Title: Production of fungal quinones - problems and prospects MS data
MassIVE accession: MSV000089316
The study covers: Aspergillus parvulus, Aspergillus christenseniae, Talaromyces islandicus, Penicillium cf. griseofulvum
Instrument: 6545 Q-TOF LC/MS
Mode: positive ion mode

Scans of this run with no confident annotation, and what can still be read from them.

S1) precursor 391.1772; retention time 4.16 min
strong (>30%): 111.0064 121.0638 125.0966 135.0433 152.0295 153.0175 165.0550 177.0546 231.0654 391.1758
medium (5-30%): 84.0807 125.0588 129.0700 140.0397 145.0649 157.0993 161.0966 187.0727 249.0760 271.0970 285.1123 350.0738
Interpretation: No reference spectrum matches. No confident formula. Fragments with one fitting formula: 129.0700 C10H9+, 125.0966 C8H13O+, 84.0807 C5H10N+. Commonly read as 84.0807 (lysine or pipecolate immonium), though other structures fit.

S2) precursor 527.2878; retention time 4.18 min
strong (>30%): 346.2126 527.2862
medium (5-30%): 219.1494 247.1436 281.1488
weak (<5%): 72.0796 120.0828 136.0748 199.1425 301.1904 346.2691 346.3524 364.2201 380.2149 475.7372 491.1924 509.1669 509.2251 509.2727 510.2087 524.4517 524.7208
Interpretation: [M+H]+ of C28H38N4O6; probably Bilaid B, CC(C)C(NC(=O)C(N)Cc1ccccc1)C(=O)NC(C(=O)NC(Cc1ccc(O)cc1)C(=O)O)C(C)C or a near isomer. Likely class: Carboxylic acids and derivatives.
Peak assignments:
- m/z 136.0748 C8H10NO+
- m/z 199.1425 C10H19N2O2+
- m/z 219.1494 C13H19N2O+
- m/z 247.1436 C14H19N2O2+
- m/z 281.1488 C14H21N2O4+
- m/z 301.1904 C18H25N2O2+
- m/z 346.2126 C19H28N3O3+
- m/z 380.2149 C19H30N3O5+
- m/z 509.2727 C28H37N4O5+ (loss of H2O)
- m/z 527.2862 precursor
Possible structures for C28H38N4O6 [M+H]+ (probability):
- 0.73 Bilaid B, CC(C)C(NC(=O)C(N)Cc1ccccc1)C(=O)NC(C(=O)NC(Cc1ccc(O)cc1)C(=O)O)C(C)C
- 0.27 something else

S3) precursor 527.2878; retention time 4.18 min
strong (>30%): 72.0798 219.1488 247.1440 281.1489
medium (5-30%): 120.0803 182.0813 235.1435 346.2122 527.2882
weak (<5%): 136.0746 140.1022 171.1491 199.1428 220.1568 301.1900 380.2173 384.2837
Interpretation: Tentatively Bilaid B, CC(C)C(NC(=O)C(N)Cc1ccccc1)C(=O)NC(C(=O)NC(Cc1ccc(O)cc1)C(=O)O)C(C)C or a related isomer (C28H38N4O6, [M+H]+). Likely class: Carboxylic acids and derivatives.
Peak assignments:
- m/z 72.0798 C4H10N+
- m/z 120.0803 C8H10N+
- m/z 136.0746 C8H10NO+
- m/z 182.0813 C9H12NO3+
- m/z 219.1488 C13H19N2O+
- m/z 235.1435 C13H19N2O2+
- m/z 247.1440 C14H19N2O2+
- m/z 281.1489 C14H21N2O4+
- m/z 346.2122 C19H28N3O3+
- m/z 527.2882 precursor
Possible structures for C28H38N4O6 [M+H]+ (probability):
- 0.64 Bilaid B, CC(C)C(NC(=O)C(N)Cc1ccccc1)C(=O)NC(C(=O)NC(Cc1ccc(O)cc1)C(=O)O)C(C)C
- 0.36 something else

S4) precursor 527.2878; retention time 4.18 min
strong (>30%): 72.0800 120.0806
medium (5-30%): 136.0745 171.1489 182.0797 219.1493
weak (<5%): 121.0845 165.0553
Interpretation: Tentatively Val-Phe-Val-Tyr, CC(C)C(N)C(=O)NC(Cc1ccccc1)C(=O)NC(C(=O)NC(Cc1ccc(O)cc1)C(=O)O)C(C)C or a related isomer (C28H38N4O6, [M+H]+).
Peak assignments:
- m/z 72.0800 C4H10N+
- m/z 120.0806 C8H10N+
- m/z 136.0745 C8H10NO+
- m/z 171.1489 C9H19N2O+
- m/z 219.1493 C13H19N2O+
Possible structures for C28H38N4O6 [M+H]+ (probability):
- 0.30 Bilaid B, CC(C)C(NC(=O)C(N)Cc1ccccc1)C(=O)NC(C(=O)NC(Cc1ccc(O)cc1)C(=O)O)C(C)C
- 0.10 Val-Phe-Val-Tyr, CC(C)C(N)C(=O)NC(Cc1ccccc1)C(=O)NC(C(=O)NC(Cc1ccc(O)cc1)C(=O)O)C(C)C
- 0.60 something else

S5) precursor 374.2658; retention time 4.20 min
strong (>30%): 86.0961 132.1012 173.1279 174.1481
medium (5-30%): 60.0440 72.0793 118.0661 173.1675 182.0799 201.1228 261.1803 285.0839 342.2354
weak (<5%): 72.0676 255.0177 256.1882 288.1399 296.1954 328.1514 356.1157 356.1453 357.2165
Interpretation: Likely formula C18H35N3O5 ([M+H]+, ion C18H36N3O5+). A better scan would help confirm this.
Peak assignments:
- m/z 60.0440 C2H6NO+
- m/z 86.0961 C5H12N+
- m/z 132.1012 C6H14NO2+
- m/z 173.1279 C8H17N2O2+
- m/z 174.1481 C9H20NO2+
- m/z 182.0799 C9H12NO3+
- m/z 201.1228 C9H17N2O3+
- m/z 261.1803 C12H25N2O4+

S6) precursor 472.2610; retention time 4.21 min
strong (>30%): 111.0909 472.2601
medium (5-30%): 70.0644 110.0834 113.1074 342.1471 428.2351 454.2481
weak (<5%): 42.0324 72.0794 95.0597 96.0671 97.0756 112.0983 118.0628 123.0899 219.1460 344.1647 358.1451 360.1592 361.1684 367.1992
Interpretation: Ion formula probably C29H34N3O3+. A better scan would help confirm this.
Peak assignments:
- m/z 70.0644 C4H8N+
- m/z 95.0597 C5H7N2+
- m/z 97.0756 C5H9N2+
- m/z 111.0909 C6H11N2+
- m/z 113.1074 C6H13N2+
- m/z 342.1471 C23H20NO2+
- m/z 344.1647 C23H22NO2+
- m/z 360.1592 C23H22NO3+
- m/z 454.2481 C29H32N3O2+ (loss of H2O)
- m/z 472.2601 precursor
Possible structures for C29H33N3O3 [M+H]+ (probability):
- 0.25 Cc1ccc(OCCN2CCN(CC(O)CON=C3c4ccccc4-c4ccccc43)CC2)cc1
- 0.75 something else

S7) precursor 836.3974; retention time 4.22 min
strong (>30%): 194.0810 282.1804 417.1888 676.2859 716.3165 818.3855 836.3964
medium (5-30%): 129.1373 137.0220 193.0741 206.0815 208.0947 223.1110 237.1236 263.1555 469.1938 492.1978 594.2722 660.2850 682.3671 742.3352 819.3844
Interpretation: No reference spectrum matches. No confident formula. Fragments with one fitting formula: 129.1373 C7H17N2+.

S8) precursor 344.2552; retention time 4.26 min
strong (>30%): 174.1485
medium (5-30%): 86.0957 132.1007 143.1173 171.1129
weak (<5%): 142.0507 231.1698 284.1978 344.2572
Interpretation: Ion formula probably C17H34N3O4+.
Peak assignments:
- m/z 86.0957 C5H12N+
- m/z 132.1007 C6H14NO2+
- m/z 143.1173 C7H15N2O+
- m/z 171.1129 C8H15N2O2+
- m/z 174.1485 C9H20NO2+
- m/z 344.2572 precursor

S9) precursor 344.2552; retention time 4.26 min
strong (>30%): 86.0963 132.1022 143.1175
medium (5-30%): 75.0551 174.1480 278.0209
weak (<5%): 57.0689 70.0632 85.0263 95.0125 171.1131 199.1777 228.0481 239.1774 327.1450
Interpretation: Ion formula probably C17H34N3O4+.
Peak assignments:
- m/z 57.0689 C4H9+
- m/z 75.0551 C2H7N2O+
- m/z 86.0963 C5H12N+
- m/z 132.1022 C6H14NO2+
- m/z 143.1175 C7H15N2O+
- m/z 174.1480 C9H20NO2+

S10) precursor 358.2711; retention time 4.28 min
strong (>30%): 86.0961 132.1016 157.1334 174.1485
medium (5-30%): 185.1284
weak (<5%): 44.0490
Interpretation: Likely formula C18H35N3O4 ([M+H]+, ion C18H36N3O4+). Likely class: Polypeptides.
Peak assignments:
- m/z 44.0490 C2H6N+
- m/z 86.0961 C5H12N+
- m/z 132.1016 C6H14NO2+
- m/z 157.1334 C8H17N2O+
- m/z 174.1485 C9H20NO2+
- m/z 185.1284 C9H17N2O2+

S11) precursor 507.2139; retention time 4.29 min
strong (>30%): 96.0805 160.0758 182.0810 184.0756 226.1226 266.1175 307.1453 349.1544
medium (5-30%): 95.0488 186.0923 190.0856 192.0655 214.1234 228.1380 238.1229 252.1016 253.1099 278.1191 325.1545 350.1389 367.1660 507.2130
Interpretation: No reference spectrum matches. No confident formula. Fragments with one fitting formula: 96.0805 C6H10N+.

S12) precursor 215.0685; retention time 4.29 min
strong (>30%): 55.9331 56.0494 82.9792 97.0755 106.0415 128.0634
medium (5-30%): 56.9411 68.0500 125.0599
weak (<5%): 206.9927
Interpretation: Ion formula probably C6H16O6P+. A better scan would help confirm this. Some main peaks are unassigned, so the spectrum may be mixed.

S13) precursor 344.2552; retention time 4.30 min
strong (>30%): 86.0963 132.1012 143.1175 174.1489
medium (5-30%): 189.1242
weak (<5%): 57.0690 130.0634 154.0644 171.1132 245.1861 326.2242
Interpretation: Ion formula probably C17H34N3O4+.
Peak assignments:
- m/z 86.0963 C5H12N+
- m/z 132.1012 C6H14NO2+
- m/z 143.1175 C7H15N2O+
- m/z 174.1489 C9H20NO2+

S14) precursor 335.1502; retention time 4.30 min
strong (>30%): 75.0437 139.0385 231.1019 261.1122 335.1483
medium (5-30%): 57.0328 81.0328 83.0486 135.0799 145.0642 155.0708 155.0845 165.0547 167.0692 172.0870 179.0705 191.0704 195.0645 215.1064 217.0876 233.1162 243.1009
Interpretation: Tentatively Asteltoxin G, COc1cc(=O)oc(C=CC=CC=CC2OCC(C)(O)C2O)c1C or a related isomer (C18H22O6, [M+H]+).
Peak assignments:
- m/z 57.0328 C3H5O+
- m/z 75.0437 C3H7O2+
- m/z 81.0328 C5H5O+
- m/z 83.0486 C5H7O+
- m/z 135.0799 C9H11O+
- m/z 139.0385 C7H7O3+
- m/z 145.0642 C10H9O+
- m/z 155.0845 C12H11+
- m/z 165.0547 C9H9O3+
- m/z 167.0692 C9H11O3+
- m/z 172.0870 C12H12O+•
- m/z 179.0705 C10H11O3+
- m/z 191.0704 C11H11O3+
- m/z 195.0645 C10H11O4+
- m/z 215.1064 C14H15O2+
- m/z 231.1019 C14H15O3+
- m/z 233.1162 C14H17O3+
- m/z 243.1009 C15H15O3+ (loss of C3H8O3)
- m/z 261.1122 C15H17O4+ (loss of C3H6O2)
- m/z 335.1483 precursor
Possible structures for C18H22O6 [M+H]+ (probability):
- 0.40 Asteltoxin G, COc1cc(=O)oc(C=CC=CC=CC2OCC(C)(O)C2O)c1C
- 0.03 COc1cc(C=CC=CC=CC2OCC(C)(O)C2O)oc(=O)c1C (in silico)
- 0.57 something else

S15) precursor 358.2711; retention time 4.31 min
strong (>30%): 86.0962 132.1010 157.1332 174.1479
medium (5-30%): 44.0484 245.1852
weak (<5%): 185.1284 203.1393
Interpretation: Likely formula C18H35N3O4 ([M+H]+, ion C18H36N3O4+). Likely class: Polypeptides.
Peak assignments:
- m/z 44.0484 C2H6N+
- m/z 86.0962 C5H12N+
- m/z 132.1010 C6H14NO2+
- m/z 157.1332 C8H17N2O+
- m/z 174.1479 C9H20NO2+
- m/z 245.1852 C12H25N2O3+

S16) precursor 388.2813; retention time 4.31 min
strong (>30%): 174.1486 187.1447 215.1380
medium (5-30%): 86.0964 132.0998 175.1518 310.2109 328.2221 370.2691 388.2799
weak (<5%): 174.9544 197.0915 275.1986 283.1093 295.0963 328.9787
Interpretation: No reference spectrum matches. No confident formula. Fragments with one fitting formula: 174.1486 C9H20NO2+, 86.0964 C5H12N+.

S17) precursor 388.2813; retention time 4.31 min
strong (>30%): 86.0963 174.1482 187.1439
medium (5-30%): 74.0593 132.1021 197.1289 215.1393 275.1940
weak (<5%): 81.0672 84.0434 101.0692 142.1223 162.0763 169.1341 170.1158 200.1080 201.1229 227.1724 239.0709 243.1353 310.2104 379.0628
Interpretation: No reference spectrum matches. No confident formula. Fragments with one fitting formula: 132.1021 C6H14NO2+, 86.0963 C5H12N+, 74.0593 C3H8NO+. Commonly read as 86.0963 (leucine or isoleucine immonium), though other structures fit.

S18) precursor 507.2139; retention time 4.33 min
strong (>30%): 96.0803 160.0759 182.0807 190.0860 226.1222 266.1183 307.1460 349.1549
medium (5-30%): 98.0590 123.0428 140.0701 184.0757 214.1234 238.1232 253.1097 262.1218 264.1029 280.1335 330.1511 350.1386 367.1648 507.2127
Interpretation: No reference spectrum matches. No confident formula. Fragments with one fitting formula: 96.0803 C6H10N+.

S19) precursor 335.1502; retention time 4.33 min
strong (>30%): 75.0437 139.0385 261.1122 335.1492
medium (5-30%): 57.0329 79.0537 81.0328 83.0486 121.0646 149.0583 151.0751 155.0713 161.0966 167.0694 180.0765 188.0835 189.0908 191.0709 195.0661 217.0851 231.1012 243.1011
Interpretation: Tentatively Asteltoxin G, COc1cc(=O)oc(C=CC=CC=CC2OCC(C)(O)C2O)c1C or a related isomer (C18H22O6, [M+H]+).
Peak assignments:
- m/z 57.0329 C3H5O+
- m/z 75.0437 C3H7O2+
- m/z 79.0537 C6H7+
- m/z 81.0328 C5H5O+
- m/z 83.0486 C5H7O+
- m/z 121.0646 C8H9O+
- m/z 139.0385 C7H7O3+
- m/z 151.0751 C9H11O2+
- m/z 167.0694 C9H11O3+
- m/z 188.0835 C12H12O2+•
- m/z 189.0908 C12H13O2+
- m/z 217.0851 C13H13O3+
- m/z 231.1012 C14H15O3+
- m/z 243.1011 C15H15O3+ (loss of C3H8O3)
- m/z 261.1122 C15H17O4+ (loss of C3H6O2)
- m/z 335.1492 precursor
Possible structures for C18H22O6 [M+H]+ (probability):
- 0.40 Asteltoxin G, COc1cc(=O)oc(C=CC=CC=CC2OCC(C)(O)C2O)c1C
- 0.03 COc1cc(C=CC=CC=CC2OCC(C)(O)C2O)oc(=O)c1C (in silico)
- 0.57 something else

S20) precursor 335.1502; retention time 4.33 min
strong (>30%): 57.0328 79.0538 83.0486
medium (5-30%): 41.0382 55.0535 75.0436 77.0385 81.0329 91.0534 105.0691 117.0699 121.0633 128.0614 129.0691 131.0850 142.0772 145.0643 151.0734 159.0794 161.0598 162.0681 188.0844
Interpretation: Tentatively Asteltoxin G, COc1cc(=O)oc(C=CC=CC=CC2OCC(C)(O)C2O)c1C or a related isomer (C18H22O6, [M+H]+).
Peak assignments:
- m/z 41.0382 C3H5+
- m/z 55.0535 C4H7+
- m/z 57.0328 C3H5O+
- m/z 75.0436 C3H7O2+
- m/z 77.0385 C6H5+
- m/z 79.0538 C6H7+
- m/z 81.0329 C5H5O+
- m/z 83.0486 C5H7O+
- m/z 91.0534 C7H7+
- m/z 105.0691 C8H9+
- m/z 117.0699 C9H9+
- m/z 129.0691 C10H9+
- m/z 131.0850 C10H11+
- m/z 145.0643 C10H9O+
- m/z 159.0794 C11H11O+
- m/z 161.0598 C10H9O2+
Possible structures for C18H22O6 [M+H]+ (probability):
- 0.28 Asteltoxin G, COc1cc(=O)oc(C=CC=CC=CC2OCC(C)(O)C2O)c1C
- 0.05 COc1cc(C=CC=CC=CC2OCC(C)(O)C2O)oc(=O)c1C (in silico)
- 0.67 something else

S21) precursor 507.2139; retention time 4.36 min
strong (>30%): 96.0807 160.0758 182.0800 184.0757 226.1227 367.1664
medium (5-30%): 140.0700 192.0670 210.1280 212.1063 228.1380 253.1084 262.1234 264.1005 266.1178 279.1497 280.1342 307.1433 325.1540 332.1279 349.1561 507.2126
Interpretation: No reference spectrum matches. Formula candidates: C28H31N2O7+ 0.22. Fragments with one fitting formula: 96.0807 C6H10N+.

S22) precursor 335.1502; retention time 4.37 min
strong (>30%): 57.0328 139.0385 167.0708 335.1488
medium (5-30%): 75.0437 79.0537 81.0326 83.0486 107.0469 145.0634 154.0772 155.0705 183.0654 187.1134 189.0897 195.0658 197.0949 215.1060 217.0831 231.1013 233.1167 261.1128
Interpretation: Ion formula probably C18H23O6+.
Peak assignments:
- m/z 57.0328 C3H5O+
- m/z 75.0437 C3H7O2+
- m/z 79.0537 C6H7+
- m/z 81.0326 C5H5O+
- m/z 83.0486 C5H7O+
- m/z 139.0385 C7H7O3+
- m/z 145.0634 C10H9O+
- m/z 154.0772 C12H10+•
- m/z 155.0705 C8H11O3+
- m/z 183.0654 C9H11O4+
- m/z 189.0897 C12H13O2+
- m/z 197.0949 C14H13O+
- m/z 215.1060 C14H15O2+
- m/z 231.1013 C14H15O3+
- m/z 233.1167 C14H17O3+
- m/z 261.1128 C15H17O4+ (loss of C3H6O2)
- m/z 335.1488 precursor
Possible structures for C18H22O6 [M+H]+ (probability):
- 0.19 Asteltoxin G, COc1cc(=O)oc(C=CC=CC=CC2OCC(C)(O)C2O)c1C
- 0.05 C=C1C(=O)OC2C1CCC(C)C1(OC(=O)CC)C=CC(=O)OC21C
- 0.76 something else
